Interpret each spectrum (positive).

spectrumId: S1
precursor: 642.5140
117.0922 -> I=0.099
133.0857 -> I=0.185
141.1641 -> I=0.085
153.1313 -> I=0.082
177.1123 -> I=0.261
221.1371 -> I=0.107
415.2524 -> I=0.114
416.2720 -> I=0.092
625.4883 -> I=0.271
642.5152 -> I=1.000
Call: Tentative composition C33H72NO10+. (p = 0.57). tR 7.8 min.
Fragment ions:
m/z 117.0922 C6H13O2+
m/z 133.0857 C6H13O3+
m/z 141.1641 C10H21+
m/z 177.1123 C8H17O4+
m/z 221.1371 C10H21O5+
m/z 415.2524 C18H39O10+
m/z 625.4883 C33H69O10+ (NH3 lost)
m/z 642.5152 C33H72NO10+ precursor

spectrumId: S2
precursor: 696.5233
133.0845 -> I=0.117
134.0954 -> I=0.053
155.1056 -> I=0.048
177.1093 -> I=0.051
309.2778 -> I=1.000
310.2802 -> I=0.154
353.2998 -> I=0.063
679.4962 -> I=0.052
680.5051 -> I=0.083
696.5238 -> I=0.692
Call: Tentatively CCCCCCCCC=CCCCCCCCC(=O)OCCOCCOCCOCCOCCOCCOCCOCCOCCO or a related isomer (C36H70O11, [M+NH4]+). A better scan would help confirm this. (p = 0.61). tR 7.9 min.
Fragment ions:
m/z 133.0845 C6H13O3+
m/z 155.1056 C9H15O2+
m/z 309.2778 C20H37O2+
m/z 679.4962 C36H71O11+ (NH3 lost)
m/z 696.5238 C36H74NO11+ precursor
Ranked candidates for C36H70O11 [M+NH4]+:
CCCCCCCCC=CCCCCCCCC(=O)OCCOCCOCCOCCOCCOCCOCCOCCOCCO, p=0.61
none of these, p=0.39

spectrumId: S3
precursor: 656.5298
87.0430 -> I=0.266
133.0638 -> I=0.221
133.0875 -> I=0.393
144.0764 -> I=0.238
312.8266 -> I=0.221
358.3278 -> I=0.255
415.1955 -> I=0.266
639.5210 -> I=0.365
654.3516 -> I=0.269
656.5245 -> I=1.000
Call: Tentative composition C34H74NO10+. A better scan would help confirm this. Some main peaks are unassigned, so the spectrum may be mixed. tR 8.2 min.

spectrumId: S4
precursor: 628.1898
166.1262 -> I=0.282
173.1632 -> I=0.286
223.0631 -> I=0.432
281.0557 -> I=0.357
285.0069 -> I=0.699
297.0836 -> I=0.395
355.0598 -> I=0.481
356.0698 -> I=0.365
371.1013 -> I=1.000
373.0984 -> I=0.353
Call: Tentative composition C27H34NO16+. (p = 0.66). tR 8.5 min.
Fragment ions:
m/z 285.0069 C7H9O12+
m/z 356.0698 C7H18NO15+
m/z 373.0984 C12H21O13+

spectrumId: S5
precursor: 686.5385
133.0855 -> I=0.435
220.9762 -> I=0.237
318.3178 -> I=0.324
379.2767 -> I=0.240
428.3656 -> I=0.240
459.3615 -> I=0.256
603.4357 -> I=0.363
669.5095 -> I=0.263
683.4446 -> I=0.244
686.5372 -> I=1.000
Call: Tentative composition C35H76NO11+. A better scan would help confirm this. Some main peaks are unassigned, so the spectrum may be mixed. tR 7.8 min.

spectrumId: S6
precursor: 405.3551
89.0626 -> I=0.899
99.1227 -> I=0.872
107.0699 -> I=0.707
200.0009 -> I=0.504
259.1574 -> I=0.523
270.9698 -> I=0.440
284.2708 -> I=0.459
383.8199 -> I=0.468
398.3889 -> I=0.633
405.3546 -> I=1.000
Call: Tentative composition C23H49O5+. A better scan would help confirm this. Some main peaks are unassigned, so the spectrum may be mixed. tR 8.0 min.

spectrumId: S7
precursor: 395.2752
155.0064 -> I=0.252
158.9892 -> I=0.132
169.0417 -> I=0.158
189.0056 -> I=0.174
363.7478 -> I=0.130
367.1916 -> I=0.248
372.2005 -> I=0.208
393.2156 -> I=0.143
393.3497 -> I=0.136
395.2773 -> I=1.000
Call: Tentative composition C21H40NaO5+. Another ion of the same compound would help confirm this. Some main peaks are unassigned, so the spectrum may be mixed. tR 7.9 min.

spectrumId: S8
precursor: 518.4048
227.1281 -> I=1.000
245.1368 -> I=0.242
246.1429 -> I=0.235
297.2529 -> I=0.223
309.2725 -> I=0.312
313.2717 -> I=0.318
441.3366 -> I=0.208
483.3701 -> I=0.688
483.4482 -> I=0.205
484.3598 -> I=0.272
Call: Ion formula C28H56NO7+; adduct and structure open. A better scan would help confirm this. tR 8.1 min.

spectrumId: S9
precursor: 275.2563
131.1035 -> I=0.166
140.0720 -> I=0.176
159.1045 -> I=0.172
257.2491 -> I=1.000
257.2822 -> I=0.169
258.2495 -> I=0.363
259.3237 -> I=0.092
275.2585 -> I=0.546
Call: Tentative composition C16H35O3+. A better scan would help confirm this. tR 7.9 min.

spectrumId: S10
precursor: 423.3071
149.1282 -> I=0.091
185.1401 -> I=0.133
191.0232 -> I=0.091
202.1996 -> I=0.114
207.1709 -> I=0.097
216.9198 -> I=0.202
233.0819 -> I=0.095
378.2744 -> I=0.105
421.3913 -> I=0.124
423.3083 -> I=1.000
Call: Tentative composition C23H44NaO5+. Another ion of the same compound would help confirm this. tR 8.3 min.

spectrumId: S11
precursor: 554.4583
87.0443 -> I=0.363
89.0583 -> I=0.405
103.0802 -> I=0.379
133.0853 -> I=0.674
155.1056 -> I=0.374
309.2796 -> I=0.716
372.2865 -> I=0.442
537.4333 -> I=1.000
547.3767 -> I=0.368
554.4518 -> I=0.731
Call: Precursor loses NH3 to 537.4333. Low-mass fragments fit 89.0583 C4H9O2+, 87.0443 C4H7O2+. No formula scored well. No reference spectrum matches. tR 7.7 min.

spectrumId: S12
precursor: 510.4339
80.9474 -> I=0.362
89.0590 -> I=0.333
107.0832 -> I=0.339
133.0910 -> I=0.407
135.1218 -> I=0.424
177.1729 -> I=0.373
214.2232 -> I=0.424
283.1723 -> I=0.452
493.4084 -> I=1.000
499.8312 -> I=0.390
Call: Tentative composition C27H60NO7+. A better scan would help confirm this. Some main peaks are unassigned, so the spectrum may be mixed. tR 8.0 min.

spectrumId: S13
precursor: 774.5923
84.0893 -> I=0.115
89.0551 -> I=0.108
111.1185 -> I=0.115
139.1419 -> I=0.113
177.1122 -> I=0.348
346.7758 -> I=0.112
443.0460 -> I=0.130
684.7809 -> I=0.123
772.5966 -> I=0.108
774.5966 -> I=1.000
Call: Tentative composition C39H84NO13+. A better scan would help confirm this. tR 7.8 min.

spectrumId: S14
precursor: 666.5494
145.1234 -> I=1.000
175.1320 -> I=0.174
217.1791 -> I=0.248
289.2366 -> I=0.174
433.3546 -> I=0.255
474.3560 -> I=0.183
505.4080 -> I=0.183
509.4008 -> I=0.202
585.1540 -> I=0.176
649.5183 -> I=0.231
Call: Tentative composition C36H76NO9+. A better scan would help confirm this. tR 8.2 min.

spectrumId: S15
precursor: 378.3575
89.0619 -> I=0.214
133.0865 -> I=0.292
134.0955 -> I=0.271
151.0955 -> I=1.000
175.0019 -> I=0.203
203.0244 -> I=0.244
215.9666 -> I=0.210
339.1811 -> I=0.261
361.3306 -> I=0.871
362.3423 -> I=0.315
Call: Tentative composition C21H48NO4+. A better scan would help confirm this. tR 8.0 min.

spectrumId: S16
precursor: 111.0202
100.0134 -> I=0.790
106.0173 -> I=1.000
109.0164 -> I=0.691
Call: Tentative composition C2H8O3P+. A better scan would help confirm this. Some main peaks are unassigned, so the spectrum may be mixed. tR 7.8 min.

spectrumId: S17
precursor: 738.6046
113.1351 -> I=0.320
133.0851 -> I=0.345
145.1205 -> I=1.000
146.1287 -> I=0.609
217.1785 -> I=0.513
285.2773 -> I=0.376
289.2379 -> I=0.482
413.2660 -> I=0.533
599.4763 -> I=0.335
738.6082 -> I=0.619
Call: Low-mass fragments fit 146.1287 C6H16N3O+. No formula scored well. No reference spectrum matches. tR 8.7 min.

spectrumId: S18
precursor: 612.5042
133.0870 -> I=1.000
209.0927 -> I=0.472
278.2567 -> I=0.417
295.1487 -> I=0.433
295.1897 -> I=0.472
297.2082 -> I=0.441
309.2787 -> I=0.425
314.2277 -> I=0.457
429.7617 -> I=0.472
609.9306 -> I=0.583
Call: Tentative composition C32H70NO9+. A better scan would help confirm this. Some main peaks are unassigned, so the spectrum may be mixed. tR 8.2 min.

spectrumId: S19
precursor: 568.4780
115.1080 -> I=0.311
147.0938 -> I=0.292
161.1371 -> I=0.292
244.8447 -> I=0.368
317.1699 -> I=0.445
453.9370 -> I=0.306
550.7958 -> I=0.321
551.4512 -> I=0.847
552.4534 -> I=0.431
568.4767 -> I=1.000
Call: Ion formula C30H66NO8+; adduct and structure open. A better scan would help confirm this. Some main peaks are unassigned, so the spectrum may be mixed. tR 8.2 min.

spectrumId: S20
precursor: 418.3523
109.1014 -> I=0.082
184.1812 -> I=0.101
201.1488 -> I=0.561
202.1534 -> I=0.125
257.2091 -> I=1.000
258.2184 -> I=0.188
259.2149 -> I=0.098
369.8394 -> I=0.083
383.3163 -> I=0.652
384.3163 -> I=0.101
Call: Tentative composition C23H48NO5+. tR 8.4 min.
Fragment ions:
m/z 109.1014 C8H13+
m/z 201.1488 C11H21O3+
m/z 257.2091 C15H29O3+
m/z 383.3163 C23H43O4+ (H2O + NH3 lost)

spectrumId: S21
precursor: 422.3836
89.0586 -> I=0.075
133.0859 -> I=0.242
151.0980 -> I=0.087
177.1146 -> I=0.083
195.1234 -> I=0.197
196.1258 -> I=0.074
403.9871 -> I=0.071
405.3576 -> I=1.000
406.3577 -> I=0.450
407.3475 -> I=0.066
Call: Tentative composition C23H52NO5+. A better scan would help confirm this. (p = 0.72). tR 8.0 min.
Fragment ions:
m/z 195.1234 C8H19O5+
m/z 405.3576 C23H49O5+ (NH3 lost)
Ranked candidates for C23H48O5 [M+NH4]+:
2-[2-[2-(2-pentadecoxyethoxy)ethoxy]ethoxy]ethanol, CCCCCCCCCCCCCCCOCCOCCOCCOCCO, p=0.24
none of these, p=0.76

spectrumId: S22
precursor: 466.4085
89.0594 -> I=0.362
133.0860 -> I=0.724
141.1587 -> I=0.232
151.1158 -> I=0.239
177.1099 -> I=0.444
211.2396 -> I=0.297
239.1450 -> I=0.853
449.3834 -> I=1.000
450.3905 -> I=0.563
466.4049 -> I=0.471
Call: Tentative composition C25H56NO6+. Another ion of the same compound would help confirm this. Some main peaks are unassigned, so the spectrum may be mixed. tR 7.9 min.

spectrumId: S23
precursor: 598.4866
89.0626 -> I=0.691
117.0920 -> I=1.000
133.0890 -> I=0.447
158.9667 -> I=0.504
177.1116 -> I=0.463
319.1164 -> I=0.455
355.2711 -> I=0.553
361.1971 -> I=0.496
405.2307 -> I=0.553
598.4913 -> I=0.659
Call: Tentative composition C31H68NO9+. A better scan would help confirm this. Some main peaks are unassigned, so the spectrum may be mixed. tR 7.8 min.

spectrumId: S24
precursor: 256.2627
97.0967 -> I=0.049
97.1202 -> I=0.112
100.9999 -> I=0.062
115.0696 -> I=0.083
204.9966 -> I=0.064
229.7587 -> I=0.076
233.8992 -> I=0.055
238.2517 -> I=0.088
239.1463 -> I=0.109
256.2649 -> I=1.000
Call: Tentative composition C16H34NO+. A better scan would help confirm this. tR 8.2 min.

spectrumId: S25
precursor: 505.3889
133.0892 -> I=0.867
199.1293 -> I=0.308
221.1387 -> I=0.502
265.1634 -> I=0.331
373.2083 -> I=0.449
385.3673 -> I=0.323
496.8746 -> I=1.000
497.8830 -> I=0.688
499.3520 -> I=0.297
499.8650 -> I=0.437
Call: No formula scored well. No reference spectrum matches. tR 8.6 min.

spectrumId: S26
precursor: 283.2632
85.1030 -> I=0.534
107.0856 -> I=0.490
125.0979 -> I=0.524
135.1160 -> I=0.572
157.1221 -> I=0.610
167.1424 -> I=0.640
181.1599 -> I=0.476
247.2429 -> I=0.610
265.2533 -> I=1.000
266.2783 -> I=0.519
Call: Ion formula C18H35O2+; adduct and structure open. Some main peaks are unassigned, so the spectrum may be mixed. tR 8.0 min.

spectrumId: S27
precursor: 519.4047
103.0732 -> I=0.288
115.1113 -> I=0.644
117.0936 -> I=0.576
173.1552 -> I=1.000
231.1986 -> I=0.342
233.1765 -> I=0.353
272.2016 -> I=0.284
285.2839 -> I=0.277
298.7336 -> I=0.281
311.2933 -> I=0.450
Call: No formula scored well. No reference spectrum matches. tR 8.5 min.

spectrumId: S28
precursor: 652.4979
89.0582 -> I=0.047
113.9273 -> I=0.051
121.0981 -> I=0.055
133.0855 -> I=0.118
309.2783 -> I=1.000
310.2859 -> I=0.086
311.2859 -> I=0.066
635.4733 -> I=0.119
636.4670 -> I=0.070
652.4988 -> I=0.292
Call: Tentatively CCCCCCCCC=CCCCCCCCC(=O)OCCOCCOCCOCCOCCOCCOCCOCCO or a related isomer (C34H66O10, [M+NH4]+). Class: Fatty Acyls. A better scan would help confirm this. (p = 0.55). tR 8.0 min.
Fragment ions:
m/z 309.2783 C20H37O2+
m/z 635.4733 C34H67O10+ (NH3 lost)
m/z 636.4670 C33H66NO10+ (CH4 lost)
m/z 652.4988 C34H70NO10+ precursor
Ranked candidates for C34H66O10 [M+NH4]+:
CCCCCCCCC=CCCCCCCCC(=O)OCCOCCOCCOCCOCCOCCOCCOCCO, p=0.55
none of these, p=0.45

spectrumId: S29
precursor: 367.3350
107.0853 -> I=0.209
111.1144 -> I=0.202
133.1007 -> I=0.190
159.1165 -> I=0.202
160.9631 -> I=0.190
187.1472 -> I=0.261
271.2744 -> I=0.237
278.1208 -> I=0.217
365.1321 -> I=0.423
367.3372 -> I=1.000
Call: Tentative composition C27H43+. A better scan would help confirm this. Some main peaks are unassigned, so the spectrum may be mixed. tR 8.2 min.

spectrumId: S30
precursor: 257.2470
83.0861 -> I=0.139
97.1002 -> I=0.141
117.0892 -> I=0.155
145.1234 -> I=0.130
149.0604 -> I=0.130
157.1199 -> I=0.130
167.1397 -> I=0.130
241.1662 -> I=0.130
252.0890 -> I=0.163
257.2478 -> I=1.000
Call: Ion formula C16H33O2+; adduct and structure open. tR 7.9 min.

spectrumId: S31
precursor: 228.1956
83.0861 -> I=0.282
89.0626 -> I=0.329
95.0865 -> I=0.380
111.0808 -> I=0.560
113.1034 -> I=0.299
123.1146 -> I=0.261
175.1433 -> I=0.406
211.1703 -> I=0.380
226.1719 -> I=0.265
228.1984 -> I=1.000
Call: Low-mass fragments fit 95.0865 C7H11+, 83.0861 C6H11+. No formula scored well. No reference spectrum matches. tR 7.9 min.

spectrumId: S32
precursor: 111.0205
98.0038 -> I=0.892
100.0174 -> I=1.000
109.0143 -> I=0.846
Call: Tentative composition C2H8O3P+. A better scan would help confirm this. Some main peaks are unassigned, so the spectrum may be mixed. tR 8.3 min.

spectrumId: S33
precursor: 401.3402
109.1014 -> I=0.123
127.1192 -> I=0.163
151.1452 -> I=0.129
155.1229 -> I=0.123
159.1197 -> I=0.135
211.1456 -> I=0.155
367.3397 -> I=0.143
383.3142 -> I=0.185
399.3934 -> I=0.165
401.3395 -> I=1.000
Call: Ion formula C27H45O2+; adduct and structure open. A better scan would help confirm this. Some main peaks are unassigned, so the spectrum may be mixed. tR 8.4 min.

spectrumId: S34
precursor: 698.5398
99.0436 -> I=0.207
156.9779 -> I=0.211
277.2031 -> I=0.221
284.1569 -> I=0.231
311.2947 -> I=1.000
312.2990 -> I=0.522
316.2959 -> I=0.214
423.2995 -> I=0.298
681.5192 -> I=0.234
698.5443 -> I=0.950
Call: Tentative composition C36H76NO11+. A better scan would help confirm this. Some main peaks are unassigned, so the spectrum may be mixed. tR 8.4 min.

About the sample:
Sample origin: Homo sapiens
Mass spectrometer: maXis
Time: week 9
Treatment: personal products resumed
Clinical group: healthy
Method: C18 positive ESI, maXis Q-TOF
Material: skin swab, Arm
Dataset: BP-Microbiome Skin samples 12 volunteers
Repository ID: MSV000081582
